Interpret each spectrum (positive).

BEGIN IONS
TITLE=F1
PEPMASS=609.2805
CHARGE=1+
174.142 3
195.171 18
224.156 2
236.300 8
336.297 2
348.334 2
365.210 13
366.304 5
368.278 9
369.317 2
380.298 2
395.295 15
397.170 100
398.240 22
404.101 2
434.226 3
436.187 12
437.140 3
448.262 94 C32H34NO+
449.389 17
577.249 23 C32H37N2O8+ (CH4O lost)
578.352 8
591.276 2
592.280 2
END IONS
[M+H]+ of C33H40N2O9; best candidate, uncertain: Reserpine, COC(=O)C1C2CC3c4[nH]c5cc(OC)ccc5c4CCN3CC2CC(OC(=O)c2cc(OC)c(OC)c(OC)c2)C1OC. This scan alone may not settle the call. Estimated probability 0.52. Observed at 16.2 min. Energy setting: 35.
Candidates for C33H40N2O9 [M+H]+, with the chance of each: 52% Reserpine, COC(=O)C1C2CC3c4[nH]c5cc(OC)ccc5c4CCN3CC2CC(OC(=O)c2cc(OC)c(OC)c(OC)c2)C1OC; 10% Methoserpidine, COC(=O)C1C2CC3c4[nH]c5ccc(OC)cc5c4CCN3CC2CC(OC(=O)c2cc(OC)c(OC)c(OC)c2)C1OC; 38% something else

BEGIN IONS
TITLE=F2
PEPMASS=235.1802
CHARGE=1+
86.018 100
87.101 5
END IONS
Ion formula probably C14H23N2O+. Some main peaks are unassigned, so the spectrum may be mixed. Observed at 16.2 min. Energy setting: 35.

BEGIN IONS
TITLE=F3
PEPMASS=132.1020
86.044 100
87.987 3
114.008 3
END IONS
Ion formula probably C6H14NO2+. This scan alone may not settle the call. Some main peaks are unassigned, so the spectrum may be mixed. Observed at 16.2 min. Energy setting: 35.

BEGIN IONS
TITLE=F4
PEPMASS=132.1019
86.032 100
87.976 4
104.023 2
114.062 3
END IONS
Ion formula probably C6H14NO2+. Some main peaks are unassigned, so the spectrum may be mixed. Observed at 16.1 min. Energy setting: 35.

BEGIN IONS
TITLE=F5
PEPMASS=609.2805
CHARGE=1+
174.159 3
195.138 16 C12H19O2+
224.150 3
236.175 7
336.136 3
348.318 2
365.194 13
366.347 5
368.160 10
369.259 2
380.241 2
395.210 13
397.239 100 C25H33O4+
398.315 23
413.279 2
434.256 3
436.265 12 C31H34NO+
437.280 3
448.201 90
449.266 21
577.224 22
578.373 7
591.246 2
592.269 3
END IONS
[M+H]+ of C33H40N2O9; best candidate, uncertain: Reserpine, COC(=O)C1C2CC3c4[nH]c5cc(OC)ccc5c4CCN3CC2CC(OC(=O)c2cc(OC)c(OC)c(OC)c2)C1OC. This scan alone may not settle the call. Estimated probability 0.52. Observed at 16.2 min. Energy setting: 35.
Candidates for C33H40N2O9 [M+H]+, with the chance of each: 52% Reserpine, COC(=O)C1C2CC3c4[nH]c5cc(OC)ccc5c4CCN3CC2CC(OC(=O)c2cc(OC)c(OC)c(OC)c2)C1OC; 17% Methoserpidine, COC(=O)C1C2CC3c4[nH]c5ccc(OC)cc5c4CCN3CC2CC(OC(=O)c2cc(OC)c(OC)c(OC)c2)C1OC; 3% COC(=O)C1=C(OC)C(OC(=O)c2cc(OC)c(OC)c(OC)c2)CC2CN3CCC4c5ccc(OC)cc5NC4C3CC12; 28% something else

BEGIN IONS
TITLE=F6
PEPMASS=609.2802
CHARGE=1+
174.136 3
192.081 2
195.084 17
224.256 3
236.132 7
336.310 2
348.179 2
365.182 15 C16H29O9+
366.214 4 C16H32NO8+
368.157 11
369.296 3
395.236 16
397.194 100
398.273 20
413.312 2
434.246 2
436.133 14
437.244 4
448.225 90 C31H30NO2+
449.240 20
577.277 21
578.401 9
592.277 3
END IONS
[M+H]+ of C33H40N2O9; best candidate, uncertain: Reserpine, COC(=O)C1C2CC3c4[nH]c5cc(OC)ccc5c4CCN3CC2CC(OC(=O)c2cc(OC)c(OC)c(OC)c2)C1OC. This scan alone may not settle the call. Estimated probability 0.57. Observed at 16.3 min. Energy setting: 35.
Candidates for C33H40N2O9 [M+H]+, with the chance of each: 57% Reserpine, COC(=O)C1C2CC3c4[nH]c5cc(OC)ccc5c4CCN3CC2CC(OC(=O)c2cc(OC)c(OC)c(OC)c2)C1OC; 11% Methoserpidine, COC(=O)C1C2CC3c4[nH]c5ccc(OC)cc5c4CCN3CC2CC(OC(=O)c2cc(OC)c(OC)c(OC)c2)C1OC; 32% something else

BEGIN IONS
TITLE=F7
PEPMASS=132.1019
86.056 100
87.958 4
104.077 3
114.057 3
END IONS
Ion formula probably C6H14NO2+. Some main peaks are unassigned, so the spectrum may be mixed. Observed at 16.1 min. Energy setting: 35.

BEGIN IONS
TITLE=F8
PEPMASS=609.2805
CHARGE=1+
174.185 2
195.061 20 C5H11N2O6+
196.191 2
224.224 3
236.198 7
336.254 3
365.197 14 C20H29O6+
366.353 4
368.123 11
369.191 2
380.323 3
395.234 16
397.180 100 C27H25O3+
398.304 23
404.187 2
434.219 4 C23H32NO7+
436.150 13
437.132 3
448.219 92
449.299 20
577.268 24
578.374 7
591.326 3
592.204 3
END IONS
[M+H]+ of C33H40N2O9; best candidate, uncertain: Reserpine, COC(=O)C1C2CC3c4[nH]c5cc(OC)ccc5c4CCN3CC2CC(OC(=O)c2cc(OC)c(OC)c(OC)c2)C1OC. This scan alone may not settle the call. Estimated probability 0.57. Observed at 16.1 min. Energy setting: 35.
Candidates for C33H40N2O9 [M+H]+, with the chance of each: 57% Reserpine, COC(=O)C1C2CC3c4[nH]c5cc(OC)ccc5c4CCN3CC2CC(OC(=O)c2cc(OC)c(OC)c(OC)c2)C1OC; 13% Methoserpidine, COC(=O)C1C2CC3c4[nH]c5ccc(OC)cc5c4CCN3CC2CC(OC(=O)c2cc(OC)c(OC)c(OC)c2)C1OC; 30% something else

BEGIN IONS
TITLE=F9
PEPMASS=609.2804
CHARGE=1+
174.157 4
195.140 16 C12H19O2+
224.165 2
236.163 7 C14H22NO2+
337.166 2
348.289 3
365.186 14 C22H25N2O3+
366.231 5
368.262 12
369.111 2
395.279 16
397.221 100
398.332 22
413.219 2
436.137 13 C24H22NO7+
437.300 2
448.219 92
449.231 23
577.298 22
578.349 8
591.330 3
END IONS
[M+H]+ of C33H40N2O9; best candidate, uncertain: Reserpine, COC(=O)C1C2CC3c4[nH]c5cc(OC)ccc5c4CCN3CC2CC(OC(=O)c2cc(OC)c(OC)c(OC)c2)C1OC. This scan alone may not settle the call. Estimated probability 0.52. Observed at 16.2 min. Energy setting: 35.
Candidates for C33H40N2O9 [M+H]+, with the chance of each: 52% Reserpine, COC(=O)C1C2CC3c4[nH]c5cc(OC)ccc5c4CCN3CC2CC(OC(=O)c2cc(OC)c(OC)c(OC)c2)C1OC; 17% Methoserpidine, COC(=O)C1C2CC3c4[nH]c5ccc(OC)cc5c4CCN3CC2CC(OC(=O)c2cc(OC)c(OC)c(OC)c2)C1OC; 3% COC(=O)C1=C(OC)C(OC(=O)c2cc(OC)c(OC)c(OC)c2)CC2CN3CCC4c5ccc(OC)cc5NC4C3CC12; 28% something else

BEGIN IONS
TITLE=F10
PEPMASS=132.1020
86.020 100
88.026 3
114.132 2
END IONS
Ion formula probably C6H14NO2+. Some main peaks are unassigned, so the spectrum may be mixed. Observed at 16.2 min. Energy setting: 35.

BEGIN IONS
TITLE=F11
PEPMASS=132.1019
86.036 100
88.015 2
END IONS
Ion formula probably C6H14NO2+. Estimated probability 0.89. Observed at 16.1 min. Energy setting: 35.

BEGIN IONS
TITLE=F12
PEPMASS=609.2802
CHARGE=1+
192.184 2
195.040 18 C8H7N2O4+
236.112 8 C9H18NO6+
336.298 2
348.183 2
363.283 2
365.200 11 C26H25N2+
366.266 3
368.293 10
369.309 3
395.251 17
397.187 100 C20H29O8+
398.329 23
434.240 3
436.134 12
448.237 86
449.245 19
577.296 23
578.292 7
591.274 3
592.353 3
END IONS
[M+H]+ of C33H40N2O9; best candidate, uncertain: Reserpine, COC(=O)C1C2CC3c4[nH]c5cc(OC)ccc5c4CCN3CC2CC(OC(=O)c2cc(OC)c(OC)c(OC)c2)C1OC. This scan alone may not settle the call. Estimated probability 0.51. Observed at 16.3 min. Energy setting: 35.
Candidates for C33H40N2O9 [M+H]+, with the chance of each: 51% Reserpine, COC(=O)C1C2CC3c4[nH]c5cc(OC)ccc5c4CCN3CC2CC(OC(=O)c2cc(OC)c(OC)c(OC)c2)C1OC; 49% something else

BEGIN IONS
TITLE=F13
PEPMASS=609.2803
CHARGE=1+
174.180 2
195.109 19
224.128 3
236.126 8
348.336 2
365.223 13
366.315 5
368.176 11
369.214 3
395.285 15
397.201 100
398.248 22 C28H32NO+
404.188 2
434.174 3
436.160 12 C21H26NO9+
437.241 3
448.167 92
449.327 24
577.249 21 C32H37N2O8+ (CH4O lost)
578.289 8
591.334 3
592.298 3
END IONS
[M+H]+ of C33H40N2O9; probably Reserpine, COC(=O)C1C2CC3c4[nH]c5cc(OC)ccc5c4CCN3CC2CC(OC(=O)c2cc(OC)c(OC)c(OC)c2)C1OC or a near isomer. This scan alone may not settle the call. Estimated probability 0.80. Observed at 16.1 min. Energy setting: 35.
Candidates for C33H40N2O9 [M+H]+, with the chance of each: 40% Reserpine, COC(=O)C1C2CC3c4[nH]c5cc(OC)ccc5c4CCN3CC2CC(OC(=O)c2cc(OC)c(OC)c(OC)c2)C1OC; 13% Methoserpidine, COC(=O)C1C2CC3c4[nH]c5ccc(OC)cc5c4CCN3CC2CC(OC(=O)c2cc(OC)c(OC)c(OC)c2)C1OC; 47% something else

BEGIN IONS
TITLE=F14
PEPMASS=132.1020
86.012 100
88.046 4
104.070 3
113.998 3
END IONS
Ion formula probably C6H14NO2+. This scan alone may not settle the call. Some main peaks are unassigned, so the spectrum may be mixed. Observed at 16.1 min. Energy setting: 35.

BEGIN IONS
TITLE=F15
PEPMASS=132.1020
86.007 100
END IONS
Ion formula probably C6H14NO2+. This scan alone may not settle the call. Some main peaks are unassigned, so the spectrum may be mixed. Observed at 16.2 min. Energy setting: 35.

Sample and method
Species named by the depositors: Cucurbita maxima
Acquired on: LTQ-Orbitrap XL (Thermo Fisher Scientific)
This injection: isolate: KDRI2022_SE67_CM0001; organism: Cucurbita maxima; treatment: raw
Title: LC-MS analysis of boiled squash
